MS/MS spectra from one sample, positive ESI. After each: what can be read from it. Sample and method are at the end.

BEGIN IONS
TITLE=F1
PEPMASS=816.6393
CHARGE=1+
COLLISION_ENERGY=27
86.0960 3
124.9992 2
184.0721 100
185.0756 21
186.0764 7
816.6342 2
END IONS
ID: Likely the lipid PC 38:2 (C46H88NO8P, [M+H]+). The selected precursor is its M+2 isotope peak. RT = 12.9 min

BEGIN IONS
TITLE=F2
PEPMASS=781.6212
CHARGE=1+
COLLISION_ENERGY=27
86.0960 11 C5H12N+
120.9654 2
146.9809 9
164.0072 5 C2H8NNaO4P+
184.0721 12
598.5494 100
618.5859 3
645.5366 2
722.5414 64 C40H78NNaO6P+ loss of C3H9N
738.5445 8
781.6131 13 C43H87N2NaO6P+ precursor
END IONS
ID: Likely formula C43H87N2O6P ([M+Na]+, ion C43H87N2NaO6P+). Class: Sphingolipids. RT = 12.9 min

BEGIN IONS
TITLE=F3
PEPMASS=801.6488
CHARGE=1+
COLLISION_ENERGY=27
86.0960 3
184.0722 100 C5H15NO4P+
185.0756 3
660.5971 2
END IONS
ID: Ion formula probably C45H90N2O7P+. Another ion of the same compound would help confirm this. RT = 13.0 min

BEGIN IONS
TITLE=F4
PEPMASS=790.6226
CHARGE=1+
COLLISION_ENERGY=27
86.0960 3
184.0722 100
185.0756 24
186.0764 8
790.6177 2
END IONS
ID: Tentatively the lipid PC 36:1 (C44H86NO8P, [M+H]+). The selected precursor is its M+2 isotope peak. RT = 12.9 min

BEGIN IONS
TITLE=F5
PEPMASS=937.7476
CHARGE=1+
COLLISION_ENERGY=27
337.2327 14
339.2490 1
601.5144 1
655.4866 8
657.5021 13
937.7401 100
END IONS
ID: Ion formula probably C57H102NaO8+. RT = 12.9 min

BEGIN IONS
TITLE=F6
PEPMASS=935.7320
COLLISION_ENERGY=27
81.0693 1 C6H9+
95.0852 1 C7H11+
103.9677 3
103.9722 1
109.1005 1 C8H13+
280.2331 1
335.2170 11
337.2324 2
338.2751 1
601.5126 2
602.5170 1
603.5222 2
604.5240 1
617.5026 1
618.5081 2
619.5182 2
620.5217 2
623.4968 1
639.4937 1
653.4710 8
655.4866 13
935.7249 100 C57H100NaO8+ precursor
END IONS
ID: Ion formula probably C57H100NaO8+. RT = 13.0 min

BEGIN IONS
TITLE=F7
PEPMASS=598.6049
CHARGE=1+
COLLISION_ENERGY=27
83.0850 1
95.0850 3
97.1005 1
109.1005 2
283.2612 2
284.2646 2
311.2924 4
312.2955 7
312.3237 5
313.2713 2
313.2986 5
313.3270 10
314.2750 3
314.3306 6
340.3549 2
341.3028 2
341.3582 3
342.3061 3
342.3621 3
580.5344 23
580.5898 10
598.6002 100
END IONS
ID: Ion formula probably C38H78NO3+. The selected precursor is its M+2 isotope peak. RT = 12.9 min

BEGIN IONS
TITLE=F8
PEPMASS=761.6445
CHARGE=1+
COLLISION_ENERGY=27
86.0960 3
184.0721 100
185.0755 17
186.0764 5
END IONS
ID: Likely the lipid SM 38:1;O2 (C43H87N2O6P, [M+H]+). The selected precursor is its M+2 isotope peak. RT = 12.9 min

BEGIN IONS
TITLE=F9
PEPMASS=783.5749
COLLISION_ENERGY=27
86.0960 5 C5H12N+
124.9990 2
146.9807 4
184.0721 100
185.0755 12
599.5544 3
600.5018 4
600.5585 11
724.5491 8
END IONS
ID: Likely the lipid SM 37:1;O2 (C42H85N2O6P, [M+K]+). Another ion of the same compound would help confirm this. RT = 12.9 min

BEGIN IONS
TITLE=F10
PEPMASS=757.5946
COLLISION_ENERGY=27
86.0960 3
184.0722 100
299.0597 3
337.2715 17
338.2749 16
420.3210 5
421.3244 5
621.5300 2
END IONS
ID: Ion formula C43H83NO7P+; adduct and structure open. Class: Glycerophospholipids. The selected precursor is its M+1 isotope peak. The spectrum may be mixed. RT = 13.0 min

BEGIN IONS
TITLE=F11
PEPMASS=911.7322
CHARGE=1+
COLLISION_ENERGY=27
337.2325 11
575.4999 1
597.4830 1
600.5035 1
614.4826 1
629.4708 1
631.4867 8
655.4863 8 C39H68NaO6+
911.7241 100 C55H100NaO8+ precursor
END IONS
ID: Ion formula probably C55H100NaO8+. RT = 12.9 min

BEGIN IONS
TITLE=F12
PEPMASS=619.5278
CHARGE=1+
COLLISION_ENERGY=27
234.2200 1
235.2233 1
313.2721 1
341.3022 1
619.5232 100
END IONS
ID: Ion formula C37H72NaO5+; adduct and structure open. Another ion of the same compound would help confirm this. RT = 13.0 min

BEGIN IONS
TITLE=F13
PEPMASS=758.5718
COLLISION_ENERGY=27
81.0696 2
83.0852 2
85.1008 7 C6H13+
86.0960 2
95.0851 3
97.1007 3
109.1007 2
121.1005 2
135.1160 3
184.0722 100 C5H15NO4P+
185.0757 4
299.0597 8
322.3445 5 C22H44N+
335.3286 3
337.2716 2
338.2750 3
339.2871 60 C21H39O3+
359.0262 4
415.0340 2
420.3210 17 C22H47NO4P+
617.5829 31 C41H77O3+
END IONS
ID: Likely the lipid PC 34:2 (C42H80NO8P, [M+H]+). The spectrum may be mixed. RT = 13.0 min

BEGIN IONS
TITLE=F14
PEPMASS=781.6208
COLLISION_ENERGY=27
86.0960 11 C5H12N+
120.9648 3
146.9809 12
164.0073 5 C2H8NNaO4P+
184.0721 19
598.4887 2
598.5493 100
618.5848 4
640.5687 2
645.5378 10
722.5413 68 C40H78NNaO6P+ loss of C3H9N
738.5446 7
781.6163 13 C43H87N2NaO6P+ precursor
END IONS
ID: Likely formula C43H87N2O6P ([M+Na]+, ion C43H87N2NaO6P+). RT = 13.1 min

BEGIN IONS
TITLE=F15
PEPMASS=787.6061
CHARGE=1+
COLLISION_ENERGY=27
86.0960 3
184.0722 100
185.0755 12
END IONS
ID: Ion formula probably C44H85NO8P+. The selected precursor is its M+1 isotope peak. RT = 13.0 min

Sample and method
Organism or sample type: Helicoverpa armigera
MS platform: Thermo Fusion Tribrid Orbitrap
Study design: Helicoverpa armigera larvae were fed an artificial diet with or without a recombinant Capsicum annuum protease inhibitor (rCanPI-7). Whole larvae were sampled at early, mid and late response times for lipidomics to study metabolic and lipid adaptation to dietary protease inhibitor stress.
Sample metadata: material: whole larvae; time: mid response (12-24 h); medium: artificial diet; treatment: artificial diet (control); method: positive mode
Data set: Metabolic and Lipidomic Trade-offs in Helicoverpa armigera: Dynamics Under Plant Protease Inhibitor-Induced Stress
